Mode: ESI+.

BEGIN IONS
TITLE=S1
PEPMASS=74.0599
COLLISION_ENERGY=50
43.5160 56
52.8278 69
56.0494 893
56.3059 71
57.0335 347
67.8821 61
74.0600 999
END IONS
Composition C3H8NO+; not identified further. Possibly formed in the source. Confidence 1.00. RT = 855 s.
Assigned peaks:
m/z 74.0600 C3H8NO+ (precursor)
m/z 57.0335 C3H5O+ loss of NH3
m/z 56.0494 C3H6N+ loss of H2O

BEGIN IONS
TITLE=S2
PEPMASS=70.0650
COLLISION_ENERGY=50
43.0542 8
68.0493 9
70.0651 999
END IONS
Composition C4H8N+; not identified further. Possibly formed in the source. RT = 855 s

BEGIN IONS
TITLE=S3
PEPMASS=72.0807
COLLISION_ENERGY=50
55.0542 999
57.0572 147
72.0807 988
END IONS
Composition C4H10N+; not identified further. Possibly formed in the source. Confidence 1.00. RT = 855 s.
Assigned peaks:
m/z 72.0807 C4H10N+ (precursor)
m/z 55.0542 C4H7+ loss of NH3

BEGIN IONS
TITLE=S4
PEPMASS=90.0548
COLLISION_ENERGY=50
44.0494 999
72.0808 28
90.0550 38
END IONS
[M+H]+ of C3H7NO2; best candidate, uncertain: Alanine, CC(N)C(=O)O. Confidence 0.51. RT = 856 s.
Possible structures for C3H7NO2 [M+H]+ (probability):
Alanine, CC(N)C(=O)O 0.51
Sarcosine, CNCC(=O)O 0.13
other 0.36
Assigned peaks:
m/z 90.0550 C3H8NO2+ (precursor)
m/z 44.0494 C2H6N+ loss of CH2O2

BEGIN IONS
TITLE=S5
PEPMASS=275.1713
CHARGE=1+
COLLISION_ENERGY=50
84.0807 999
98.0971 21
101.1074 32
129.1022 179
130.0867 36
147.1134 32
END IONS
[M+H]+ of C11H22N4O4; a weak lead is Lys-Gln, NCCCCC(N)C(=O)NC(CCC(N)=O)C(=O)O or something close to it. Confidence 0.59. The spectrum may be mixed. RT = 856 s.
Possible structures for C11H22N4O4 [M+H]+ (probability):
Lys-Gln, NCCCCC(N)C(=O)NC(CCC(N)=O)C(=O)O 0.59
other 0.41
Assigned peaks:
m/z 129.1022 C6H13N2O+
m/z 84.0807 C5H10N+

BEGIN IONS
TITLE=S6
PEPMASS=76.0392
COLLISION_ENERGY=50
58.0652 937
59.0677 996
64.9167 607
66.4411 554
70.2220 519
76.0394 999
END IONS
Tentative composition C2H6NO2+. Some main peaks are unassigned, so the spectrum may be mixed. RT = 856 s

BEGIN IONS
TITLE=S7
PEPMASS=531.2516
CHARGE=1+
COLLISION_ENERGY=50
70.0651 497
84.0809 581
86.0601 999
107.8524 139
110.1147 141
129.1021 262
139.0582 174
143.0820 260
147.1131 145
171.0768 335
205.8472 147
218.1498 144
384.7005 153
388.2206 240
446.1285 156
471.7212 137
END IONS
Ion C20H35N8O9+, likely [M+H]+ of C20H34N8O9; structure open. This scan alone may not settle the call. Confidence 0.92. RT = 858 s.
Assigned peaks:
m/z 218.1498 C9H20N3O3+
m/z 171.0768 C7H11N2O3+
m/z 147.1131 C6H15N2O2+
m/z 143.0820 C6H11N2O2+
m/z 129.1021 C6H13N2O+
m/z 86.0601 C4H8NO+
m/z 84.0809 C5H10N+
m/z 70.0651 C4H8N+

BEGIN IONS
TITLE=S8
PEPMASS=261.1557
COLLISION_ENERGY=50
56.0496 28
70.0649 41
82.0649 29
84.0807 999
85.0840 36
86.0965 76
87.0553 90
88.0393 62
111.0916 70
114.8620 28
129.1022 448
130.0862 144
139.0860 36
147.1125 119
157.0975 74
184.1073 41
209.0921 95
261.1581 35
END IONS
[M+H]+ of C10H20N4O4; a weak lead is Asparaginyl-Lysine, NCCCCC(NC(=O)C(N)CC(N)=O)C(=O)O or something close to it. Class: Carboxylic acids and derivatives. Confidence 0.66. RT = 858 s.
Possible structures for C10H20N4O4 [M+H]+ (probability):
Asparaginyl-Lysine, NCCCCC(NC(=O)C(N)CC(N)=O)C(=O)O 0.66
other 0.34
Assigned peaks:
m/z 261.1581 C10H21N4O4+ (precursor)
m/z 184.1073 C8H14N3O2+ loss of C2H7NO2
m/z 157.0975 C7H13N2O2+
m/z 147.1125 C6H15N2O2+
m/z 130.0862 C6H12NO2+
m/z 129.1022 C6H13N2O+
m/z 111.0916 C6H11N2+
m/z 88.0393 C3H6NO2+
m/z 87.0553 C3H7N2O+
m/z 86.0965 C5H12N+
m/z 84.0807 C5H10N+
m/z 70.0649 C4H8N+

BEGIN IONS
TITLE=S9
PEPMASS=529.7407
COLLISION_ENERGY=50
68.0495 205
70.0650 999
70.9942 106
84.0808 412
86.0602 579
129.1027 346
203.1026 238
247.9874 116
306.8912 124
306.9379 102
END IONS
Low-mass fragments fit 86.0602 C4H8NO+, 84.0808 C5H10N+, 70.0650 C4H8N+, 68.0495 C4H6N+. Commonly read as 84.0808 (lysine or pipecolate immonium), 70.0650 (proline immonium), though other structures fit. RT = 859 s

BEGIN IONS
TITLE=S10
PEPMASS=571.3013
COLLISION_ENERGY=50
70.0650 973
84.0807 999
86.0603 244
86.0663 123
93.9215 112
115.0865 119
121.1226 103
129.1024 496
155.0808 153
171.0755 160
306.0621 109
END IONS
Low-mass fragments fit 129.1024 C6H13N2O+, 115.0865 C5H11N2O+, 86.0603 C4H8NO+, 84.0807 C5H10N+, 70.0650 C4H8N+. Commonly read as 84.0807 (lysine or pipecolate immonium), 70.0650 (proline immonium), though other structures fit. The spectrum may be mixed. RT = 859 s

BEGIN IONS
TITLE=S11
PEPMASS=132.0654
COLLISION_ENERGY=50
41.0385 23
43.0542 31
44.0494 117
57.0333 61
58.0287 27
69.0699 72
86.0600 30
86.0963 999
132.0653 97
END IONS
Composition C5H10NO3+; not identified further. Some main peaks are unassigned, so the spectrum may be mixed. The spectrum may be mixed. RT = 859 s

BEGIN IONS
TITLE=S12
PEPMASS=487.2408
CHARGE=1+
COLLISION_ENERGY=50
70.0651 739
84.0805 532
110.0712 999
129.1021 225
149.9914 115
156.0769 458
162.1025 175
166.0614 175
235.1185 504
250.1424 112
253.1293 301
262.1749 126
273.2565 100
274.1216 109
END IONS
Ion C22H31N8O5+, likely [M+H]+ of C22H30N8O5; structure open. Confidence 0.76. RT = 860 s.
Possible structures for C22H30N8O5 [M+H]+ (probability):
O=C(O)C(Cc1cnc[nH]1)NC(=O)C1CCCN1C(=O)C(Cc1cnc[nH]1)NC(=O)C1CCCN1 (in silico) 0.14
NC(Cc1cnc[nH]1)C(=O)N1CCCC1C(=O)N1CCCC1C(=O)NC(Cc1cnc[nH]1)C(=O)O (in silico) 0.04
other 0.82
Assigned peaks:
m/z 253.1293 C11H17N4O3+
m/z 250.1424 C12H18N4O2+•
m/z 235.1185 C11H15N4O2+
m/z 166.0614 C7H8N3O2+
m/z 162.1025 C9H12N3+
m/z 156.0769 C6H10N3O2+
m/z 129.1021 C6H13N2O+
m/z 110.0712 C5H8N3+
m/z 84.0805 C5H10N+
m/z 70.0651 C4H8N+

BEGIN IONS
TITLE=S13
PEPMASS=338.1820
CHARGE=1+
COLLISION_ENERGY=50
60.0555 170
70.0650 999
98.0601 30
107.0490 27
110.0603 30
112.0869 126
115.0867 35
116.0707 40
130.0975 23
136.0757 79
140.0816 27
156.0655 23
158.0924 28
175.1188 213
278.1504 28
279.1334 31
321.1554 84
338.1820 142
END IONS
[M+H]+ of C15H23N5O4; a weak lead is Arginyltyrosine, N=C(N)NCCCC(N)C(=O)NC(Cc1ccc(O)cc1)C(=O)O or something close to it. Confidence 0.51. RT = 860 s.
Possible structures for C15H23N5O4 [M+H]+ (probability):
Arginyltyrosine, N=C(N)NCCCC(N)C(=O)NC(Cc1ccc(O)cc1)C(=O)O 0.13
Kyotorphin, N=C(N)NCCCC(NC(=O)C(N)Cc1ccc(O)cc1)C(=O)O 0.10
other 0.77
Assigned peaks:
m/z 338.1820 C15H24N5O4+ (precursor)
m/z 321.1554 C15H21N4O4+ loss of NH3
m/z 175.1188 C6H15N4O2+
m/z 136.0757 C8H10NO+
m/z 116.0707 C5H10NO2+
m/z 112.0869 C5H10N3+
m/z 70.0650 C4H8N+

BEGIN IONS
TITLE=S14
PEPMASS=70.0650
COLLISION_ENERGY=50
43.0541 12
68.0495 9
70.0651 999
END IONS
Composition C4H8N+; not identified further. Confidence 0.99. RT = 860 s.
Assigned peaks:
m/z 70.0651 C4H8N+ (precursor)
m/z 43.0541 C3H7+ loss of HCN

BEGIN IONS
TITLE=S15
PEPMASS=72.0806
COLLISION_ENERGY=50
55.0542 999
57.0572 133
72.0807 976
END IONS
Composition C4H10N+; not identified further. Possibly formed in the source. Confidence 1.00. RT = 860 s.
Assigned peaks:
m/z 72.0807 C4H10N+ (precursor)
m/z 55.0542 C4H7+ loss of NH3

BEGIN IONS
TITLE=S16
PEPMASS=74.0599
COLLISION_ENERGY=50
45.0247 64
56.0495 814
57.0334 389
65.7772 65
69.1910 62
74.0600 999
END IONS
Composition C3H8NO+; not identified further. Possibly formed in the source. Confidence 1.00. RT = 860 s.
Assigned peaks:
m/z 74.0600 C3H8NO+ (precursor)
m/z 57.0334 C3H5O+ loss of NH3
m/z 56.0495 C3H6N+ loss of H2O

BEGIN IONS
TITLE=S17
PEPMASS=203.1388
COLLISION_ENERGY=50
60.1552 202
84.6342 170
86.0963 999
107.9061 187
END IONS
Ion C9H19N2O3+, likely [M+H]+ of C9H18N2O3; structure open. This scan alone may not settle the call. Confidence 0.92. RT = 861 s.
Possible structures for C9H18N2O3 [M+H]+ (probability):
Ala-Leu, CC(C)CC(NC(=O)C(C)N)C(=O)O 0.48
Ala-Ile, CCC(C)C(NC(=O)C(C)N)C(=O)O 0.09
other 0.43
Assigned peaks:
m/z 86.0963 C5H12N+

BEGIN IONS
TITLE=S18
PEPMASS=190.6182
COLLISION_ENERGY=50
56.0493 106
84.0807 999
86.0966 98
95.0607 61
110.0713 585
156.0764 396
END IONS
Unknown. RT = 861 s

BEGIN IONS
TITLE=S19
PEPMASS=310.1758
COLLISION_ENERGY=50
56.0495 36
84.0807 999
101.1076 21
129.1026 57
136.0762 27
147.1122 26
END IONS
[M+H]+ of C15H23N3O4; a weak lead is H-Lys-Tyr-OH, NCCCCC(N)C(=O)NC(Cc1ccc(O)cc1)C(=O)O or something close to it. Confidence 0.53. RT = 861 s.
Possible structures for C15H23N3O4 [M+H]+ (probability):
H-Lys-Tyr-OH, NCCCCC(N)C(=O)NC(Cc1ccc(O)cc1)C(=O)O 0.35
tyrosyllysine, NCCCCC(NC(=O)C(N)Cc1ccc(O)cc1)C(=O)O 0.07
other 0.58
Assigned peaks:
m/z 129.1026 C6H13N2O+
m/z 84.0807 C5H10N+

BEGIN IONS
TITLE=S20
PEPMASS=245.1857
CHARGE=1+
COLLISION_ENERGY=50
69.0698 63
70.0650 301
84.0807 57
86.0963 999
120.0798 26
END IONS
[M+H]+ of C12H24N2O3; a weak lead is H-Leu-Ile-OH, CCC(C)C(NC(=O)C(N)CC(C)C)C(=O)O or something close to it. Confidence 0.58. RT = 862 s.
Assigned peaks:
m/z 86.0963 C5H12N+
m/z 84.0807 C5H10N+
m/z 70.0650 C4H8N+
m/z 69.0698 C5H9+

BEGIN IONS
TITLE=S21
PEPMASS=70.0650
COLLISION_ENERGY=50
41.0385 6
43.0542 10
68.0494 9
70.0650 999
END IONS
Composition C4H8N+; not identified further. Possibly formed in the source. Confidence 0.99. RT = 865 s.
Assigned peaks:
m/z 70.0650 C4H8N+ (precursor)
m/z 43.0542 C3H7+ loss of HCN
m/z 41.0385 C3H5+ loss of CH3N

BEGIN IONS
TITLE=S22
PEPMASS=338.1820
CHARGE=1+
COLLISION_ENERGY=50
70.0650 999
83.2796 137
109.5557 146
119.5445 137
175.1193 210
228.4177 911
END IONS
Tentative composition C15H24N5O4+. Some main peaks are unassigned, so the spectrum may be mixed. RT = 865 s

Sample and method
Organism: Escherichia coli
Acquired on: Thermo Orbitrap Exploris 240
Time: 2 h
Treatment: untreated growth control
Material: culture supernatant
Strain: clinical isolate
Sample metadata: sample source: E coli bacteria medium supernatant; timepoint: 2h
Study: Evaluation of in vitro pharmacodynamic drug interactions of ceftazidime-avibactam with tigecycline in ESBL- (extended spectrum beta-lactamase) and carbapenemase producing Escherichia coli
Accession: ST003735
